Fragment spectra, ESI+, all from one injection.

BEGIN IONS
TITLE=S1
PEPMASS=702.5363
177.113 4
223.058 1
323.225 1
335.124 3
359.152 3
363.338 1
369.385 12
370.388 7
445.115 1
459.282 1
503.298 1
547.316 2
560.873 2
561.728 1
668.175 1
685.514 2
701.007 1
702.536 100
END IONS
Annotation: Best ion formula, uncertain: C35H76NO12+. A better scan would help confirm this. RT 1061 s.

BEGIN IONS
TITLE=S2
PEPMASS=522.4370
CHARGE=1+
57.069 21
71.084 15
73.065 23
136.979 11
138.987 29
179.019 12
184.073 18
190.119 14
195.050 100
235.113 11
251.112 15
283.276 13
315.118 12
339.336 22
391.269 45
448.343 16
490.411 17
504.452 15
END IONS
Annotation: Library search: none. Formula: undetermined. Precursor loses CH4O to 490.411. RT 1042 s.

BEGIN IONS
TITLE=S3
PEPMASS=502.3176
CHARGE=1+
57.034 4 C3H5O+
69.070 3
85.066 10 C5H9O+
87.080 7 C5H11O+
99.080 3
109.063 3
111.080 9 C7H11O+
125.097 4 C8H13O+
127.076 2
133.102 100 C10H13+
135.081 5 C9H11O+
141.093 2
149.096 33 C10H13O+
153.091 12 C9H13O2+
171.102 37 C9H15O3+
189.112 20 C9H17O4+
213.161 2
319.191 3
END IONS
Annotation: [M+NH4]+ of C29H40O6, probably CCCc1ccc(C2OC(C(O)CO)C3OC(c4ccc(CCC)cc4)OC(CCC)C3O2)cc1. Confidence 0.79. RT 1025 s.
Candidates for C29H40O6 [M+NH4]+, with the chance of each: CCCc1ccc(C2OC(C(O)CO)C3OC(c4ccc(CCC)cc4)OC(CCC)C3O2)cc1, p=0.79; none of these, p=0.21

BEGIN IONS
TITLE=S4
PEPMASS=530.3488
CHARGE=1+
81.071 3
83.084 3
85.062 4
87.079 4 C5H11O+
91.055 3
93.070 3
99.081 6 C6H11O+
111.078 8 C7H11O+
117.094 5
133.102 100 C10H13+
149.096 19 C10H13O+
150.095 3
153.091 8 C9H13O2+
171.103 35 C9H15O3+
187.099 4
189.111 22 C9H17O4+
276.266 4
471.300 3
END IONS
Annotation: Ion C31H48NO6+, likely [M+NH4]+ of C31H44O6; structure open. Likely class: Benzene and substituted derivatives. Confidence 0.86. RT 1025 s.

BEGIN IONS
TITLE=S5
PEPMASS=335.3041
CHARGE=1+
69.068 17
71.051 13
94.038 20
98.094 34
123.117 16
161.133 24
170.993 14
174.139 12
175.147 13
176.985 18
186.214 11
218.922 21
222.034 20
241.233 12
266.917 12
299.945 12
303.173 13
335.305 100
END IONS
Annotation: Ion formula C19H40N2NaO+; adduct and structure open. Another ion of the same compound would help confirm this. RT 1068 s.

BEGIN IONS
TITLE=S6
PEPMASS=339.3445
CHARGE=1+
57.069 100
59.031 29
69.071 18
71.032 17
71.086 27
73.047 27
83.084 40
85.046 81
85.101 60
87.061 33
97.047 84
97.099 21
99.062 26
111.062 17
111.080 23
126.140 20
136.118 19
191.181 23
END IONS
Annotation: Best ion formula, uncertain: C22H44NO+. The selected precursor is its M+1 isotope peak. RT 1038 s.

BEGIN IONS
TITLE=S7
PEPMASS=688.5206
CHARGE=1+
60.050 7
89.060 100 C4H9O2+
115.054 6 C9H7+
120.956 5
131.071 9 C6H11O3+
133.085 66 C6H13O3+
159.082 8
166.061 5
177.111 39 C8H17O4+
203.109 17
221.136 12 C10H21O5+
347.362 9
348.364 7 C24H46N+
363.334 8
459.281 5 C20H43O11+
503.310 29 C22H47O12+
584.013 10
611.715 5
END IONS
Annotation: Ion C34H74NO12+, likely [M+NH4]+ of C34H70O12; structure open. Likely class: Organooxygen compounds. Confidence 0.83. RT 1039 s.
Candidates for C34H70O12 [M+NH4]+, with the chance of each: CCCCCCCCCCCCOCCOCCOCCOCCOCCOCCOCCOCCOCCOCCOCCO, p=0.36; CCCCCCCCCCC(C)OCCOCCOCCOCCOCCOCCOCCOCCOCCOCCOCCO (in silico), p=0.04; none of these, p=0.60

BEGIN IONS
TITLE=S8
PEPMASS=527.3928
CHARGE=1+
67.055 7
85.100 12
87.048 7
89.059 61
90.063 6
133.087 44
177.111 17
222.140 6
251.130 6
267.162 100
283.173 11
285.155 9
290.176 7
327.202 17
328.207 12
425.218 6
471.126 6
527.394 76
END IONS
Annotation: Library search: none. Formula: undetermined. RT 1062 s.

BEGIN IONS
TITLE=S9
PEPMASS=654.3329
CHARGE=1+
88.044 4
312.262 3
314.133 2
341.352 4
342.359 2
343.358 3
377.220 2
393.086 10 C15H23O8P2+
437.204 3
525.181 9 C25H35O8P2+
533.243 2
545.907 2
581.242 87 C29H43O8P2+
590.101 2
605.508 2
623.272 2
637.306 100 C33H51O8P2+
638.309 7
END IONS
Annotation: Tentatively CC(C)(C)c1ccc(OP2(=O)OCC3(CO2)COP(=O)(Oc2ccc(C(C)(C)C)cc2C(C)(C)C)OC3)c(C(C)(C)C)c1 (C33H50O8P2, [M+NH4]+). A better scan would help confirm this. Confidence 0.56. RT 1048 s.
Candidates for C33H50O8P2 [M+NH4]+, with the chance of each: CC(C)(C)c1ccc(OP2(=O)OCC3(CO2)COP(=O)(Oc2ccc(C(C)(C)C)cc2C(C)(C)C)OC3)c(C(C)(C)C)c1, p=0.56; none of these, p=0.44

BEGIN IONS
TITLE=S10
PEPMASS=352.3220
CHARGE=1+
57.069 47 C4H9+
67.055 19 C5H7+
81.071 100 C6H9+
83.086 52 C6H11+
95.086 46 C7H11+
97.102 41 C7H13+
105.070 19 C8H9+
109.100 47 C8H13+
111.118 28 C8H15+
121.100 31 C9H13+
123.117 57 C9H15+
137.132 44 C10H17+
141.129 20 C9H17O+
193.194 22 C14H25+
307.299 19 C21H39O+
317.284 42 C22H37O+
321.212 45
335.295 69 C22H39O2+
END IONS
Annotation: Ion C22H42NO2+, likely [M+NH4]+ of C22H38O2; structure open. Confidence 0.87. RT 1054 s.

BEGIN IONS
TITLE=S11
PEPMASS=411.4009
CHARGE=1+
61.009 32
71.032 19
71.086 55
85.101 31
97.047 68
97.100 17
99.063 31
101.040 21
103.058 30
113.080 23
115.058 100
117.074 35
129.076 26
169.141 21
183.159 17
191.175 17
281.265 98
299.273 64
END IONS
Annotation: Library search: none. Formula: undetermined. RT 1040 s.

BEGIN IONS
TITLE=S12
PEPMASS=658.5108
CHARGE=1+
71.085 10 C5H11+
89.059 100 C4H9O2+
99.115 10 C7H15+
133.086 89 C6H13O3+
135.094 9
159.084 11
175.093 7
177.113 58 C8H17O4+
178.115 8
221.136 11 C10H21O5+
250.217 14 C16H28NO+
283.179 9
289.179 8 C18H25O3+
310.247 8
337.181 8
415.251 11 C18H39O10+
459.277 59 C20H43O11+
658.508 17 C33H72NO11+ (precursor)
END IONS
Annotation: Ion C33H72NO11+, likely [M+NH4]+ of C33H68O11; structure open. Confidence 0.72. RT 1060 s.
Candidates for C33H68O11 [M+NH4]+, with the chance of each: C13-Alcohol-10-ethoxylate, CCCCCCCCCCCCCOCCOCCOCCOCCOCCOCCOCCOCCOCCOCCO, p=0.20; none of these, p=0.80

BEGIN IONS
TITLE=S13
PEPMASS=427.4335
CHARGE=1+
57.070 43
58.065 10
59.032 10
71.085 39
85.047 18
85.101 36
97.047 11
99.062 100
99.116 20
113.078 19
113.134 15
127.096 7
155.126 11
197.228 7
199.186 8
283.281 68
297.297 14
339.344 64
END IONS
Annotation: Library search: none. Formula: undetermined. RT 1038 s.

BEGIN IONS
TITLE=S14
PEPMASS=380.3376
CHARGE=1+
58.072 4
89.060 100
90.064 7
95.084 5 C7H11+
97.101 5 C7H13+
103.041 7
107.070 25 C4H11O3+
122.029 3
133.087 53
151.096 8 C6H15O4+
159.082 7
177.110 4
193.136 3
195.091 3
195.122 95 C8H19O5+
257.188 5
312.130 12
316.162 6
END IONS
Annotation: Tentatively 3,6,9,12-Tetraoxatetracosan-1-ol, CCCCCCCCCCCCOCCOCCOCCOCCO or a related isomer (C20H42O5, [M+NH4]+). Confidence 0.68. RT 1033 s.
Candidates for C20H42O5 [M+NH4]+, with the chance of each: 3,6,9,12-Tetraoxatetracosan-1-ol, CCCCCCCCCCCCOCCOCCOCCOCCO, p=0.68; 2-[2-[2-(2-dodecan-2-yloxyethoxy)ethoxy]ethoxy]ethanol, CCCCCCCCCCC(C)OCCOCCOCCOCCO, p=0.09; 2-[2-[2-(2-dodecan-3-yloxyethoxy)ethoxy]ethoxy]ethanol, CCCCCCCCCC(CC)OCCOCCOCCOCCO, p=0.06; none of these, p=0.17

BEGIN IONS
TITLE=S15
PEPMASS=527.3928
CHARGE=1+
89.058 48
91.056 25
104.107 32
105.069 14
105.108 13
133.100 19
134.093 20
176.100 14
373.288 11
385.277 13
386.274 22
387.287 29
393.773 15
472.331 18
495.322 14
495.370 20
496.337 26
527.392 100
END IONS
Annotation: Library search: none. Formula: undetermined. Precursor loses CH4O to 495.370. RT 1032 s.

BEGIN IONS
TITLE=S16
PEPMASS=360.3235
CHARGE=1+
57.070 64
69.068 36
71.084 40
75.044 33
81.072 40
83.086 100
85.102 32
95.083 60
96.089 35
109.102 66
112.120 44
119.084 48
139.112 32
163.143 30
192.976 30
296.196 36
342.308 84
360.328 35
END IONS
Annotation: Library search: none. Formula: undetermined. RT 1069 s.

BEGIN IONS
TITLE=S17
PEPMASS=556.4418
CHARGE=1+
89.060 94 C4H9O2+
117.087 4
131.069 4 C6H11O3+
133.086 100 C6H13O3+
159.085 7
175.096 9 C8H15O4+
177.050 5
177.110 43 C8H17O4+
184.074 6
203.105 4
221.138 4 C10H21O5+
231.096 4
265.172 4
283.170 10
306.832 6
327.195 5
371.229 45 C16H35O9+
525.348 4
END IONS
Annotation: Likely Octaethylene glycol monododecyl ether, CCCCCCCCCCCCOCCOCCOCCOCCOCCOCCOCCOCCO or a close isomer (C28H58O9, [M+NH4]+). Likely class: Organooxygen compounds. Confidence 0.72. RT 1037 s.
Candidates for C28H58O9 [M+NH4]+, with the chance of each: Octaethylene glycol monododecyl ether, CCCCCCCCCCCCOCCOCCOCCOCCOCCOCCOCCOCCO, p=0.72; none of these, p=0.28

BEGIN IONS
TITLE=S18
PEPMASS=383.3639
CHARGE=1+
71.050 6 C4H7O+
80.946 5
83.087 6 C6H11+
95.082 6
99.043 9 C5H7O2+
131.050 6
136.922 9
140.145 12
158.191 11 C10H24N+
172.169 53 C10H22NO+
186.222 91 C12H28N+
191.141 5 C13H19O+
228.226 6
243.246 6
271.145 7
305.109 10
337.201 6
383.363 100 C23H47N2O2+ (precursor)
END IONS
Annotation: Ion C23H47N2O2+, likely [M+H]+ of C23H46N2O2; structure open. A better scan would help confirm this. Confidence 0.75. RT 1043 s.

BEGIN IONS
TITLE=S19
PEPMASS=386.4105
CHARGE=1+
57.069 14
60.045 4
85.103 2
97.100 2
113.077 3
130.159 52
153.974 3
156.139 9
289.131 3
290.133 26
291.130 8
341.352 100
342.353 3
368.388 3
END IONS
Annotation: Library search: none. Ranked ion formulas (unconfirmed): C23H52N3O+ (57% of fragment height). Precursor loses C2H7N to 341.352. RT 1040 s.

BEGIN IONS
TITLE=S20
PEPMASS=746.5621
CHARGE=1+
89.059 83 C4H9O2+
131.070 14 C6H11O3+
133.085 100 C6H13O3+
177.112 75 C8H17O4+
265.167 9
283.172 12
309.191 13 C14H29O7+
323.227 12
369.389 9
378.306 9
391.363 9
392.367 11
418.234 10
547.328 20 C24H51O13+
548.347 13
581.476 10 C35H65O6+
723.982 9
746.553 20 C37H80NO13+ (precursor)
END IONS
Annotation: Ion C37H80NO13+, likely [M+NH4]+ of C37H76O13; structure open. Confidence 0.75. RT 1066 s.
Candidates for C37H76O13 [M+NH4]+, with the chance of each: CCCCCCCCCCCCCOCCOCCOCCOCCOCCOCCOCCOCCOCCOCCOCCOCCO, p=0.31; CC(C)CCCCCCCCCCOCCOCCOCCOCCOCCOCCOCCOCCOCCOCCOCCOCCO, p=0.04; none of these, p=0.65

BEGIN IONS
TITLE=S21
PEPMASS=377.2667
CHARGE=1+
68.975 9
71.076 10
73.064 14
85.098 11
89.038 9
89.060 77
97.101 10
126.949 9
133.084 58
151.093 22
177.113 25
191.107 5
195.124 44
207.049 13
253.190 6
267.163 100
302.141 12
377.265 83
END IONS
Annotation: Ion formula C21H38NaO4+; adduct and structure open. Another ion of the same compound would help confirm this. RT 1063 s.

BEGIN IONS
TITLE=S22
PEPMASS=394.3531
195.123 20 C8H19O5+
339.345 2
359.147 1
362.168 1
362.262 1
363.200 1
377.327 26 C21H45O5+
377.953 1
394.352 100 C21H48NO5+ (precursor)
END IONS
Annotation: Ion C21H48NO5+, likely [M+NH4]+ of C21H44O5; structure open. Likely class: Organooxygen compounds. A better scan would help confirm this. Confidence 0.91. RT 1057 s.
Candidates for C21H44O5 [M+NH4]+, with the chance of each: 2-[2-[2-(2-tridecoxyethoxy)ethoxy]ethoxy]ethanol, CCCCCCCCCCCCCOCCOCCOCCOCCO, p=0.12; 2-[2-[2-(2-tridecan-7-yloxyethoxy)ethoxy]ethoxy]ethanol, CCCCCCC(CCCCCC)OCCOCCOCCOCCO, p=0.06; CCCCCCCCCCCC(C)OCCOCCOCCOCCO (in silico), p=0.04; none of these, p=0.78

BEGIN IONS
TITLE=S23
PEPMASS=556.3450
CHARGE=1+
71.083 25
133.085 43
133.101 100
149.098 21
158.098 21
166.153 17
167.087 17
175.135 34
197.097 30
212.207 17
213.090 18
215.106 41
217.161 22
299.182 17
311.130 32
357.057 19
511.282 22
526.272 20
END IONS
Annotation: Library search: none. Formula: undetermined. Precursor loses C2H7N to 511.282. RT 1027 s.

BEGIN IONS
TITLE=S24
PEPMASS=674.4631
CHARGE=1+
57.068 5 C4H9+
130.074 6
163.108 5
184.071 8
267.123 42 C14H19O5+
283.172 5
323.184 100 C18H27O5+
363.336 7
379.244 17 C22H35O5+
415.172 41
433.185 62 C23H29O8+
471.237 21
489.247 30 C27H37O8+
495.438 5 C31H59O4+
527.299 40
528.300 11
545.311 11 C31H45O8+
611.340 5
END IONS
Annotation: Best ion formula, uncertain: C39H64NO8+. Confidence 0.67. RT 1043 s.
Candidates for C39H60O8 [M+NH4]+, with the chance of each: CC(C)(C)c1cc(CCC(=O)OCC(CO)(CO)COC(=O)CCc2cc(C(C)(C)C)c(O)c(C(C)(C)C)c2)cc(C(C)(C)C)c1O, p=0.47; none of these, p=0.53

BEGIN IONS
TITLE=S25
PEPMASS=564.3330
80.049 10 C5H6N+
81.050 2
189.107 1
337.201 5 C20H25N4O+
451.362 1
485.291 12
486.304 1 C31H40N3O2+
487.419 1
496.362 1
532.861 1
533.142 1
547.120 1
548.195 1
548.769 1
564.331 100 C35H42N5O2+ (precursor)
END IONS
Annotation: Best ion formula, uncertain: C35H42N5O2+. Confidence 0.60. RT 1026 s.
Candidates for C35H41N5O2 [M+H]+, with the chance of each: CCN(CC)c1ccc2c(c1)Oc1cc(N(CC)CC)ccc1C21c2ccccc2C(=O)N1CCNCc1ccc[nH]1, p=0.16; none of these, p=0.84

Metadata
Organism or sample type: Mus musculus
Acquired on: 6545 Q-TOF LC/MS
Preparation in this study: BALF extracted with chloroform-methanol-water (1:3:1); LC-MS/MS on Agilent 6545 Q-TOF, Poroshell 120 SB-C18 column (2.1x100 mm, 2.7 um), positive mode.
Sample: latitude and longitude as deposited: 40.00 N, 83.02 W; extract: chloroform-methanol-water (1:3:1); treatment: sham (no EV treatment); health: ARDS model; material: bronchoalveolar lavage fluid
Title: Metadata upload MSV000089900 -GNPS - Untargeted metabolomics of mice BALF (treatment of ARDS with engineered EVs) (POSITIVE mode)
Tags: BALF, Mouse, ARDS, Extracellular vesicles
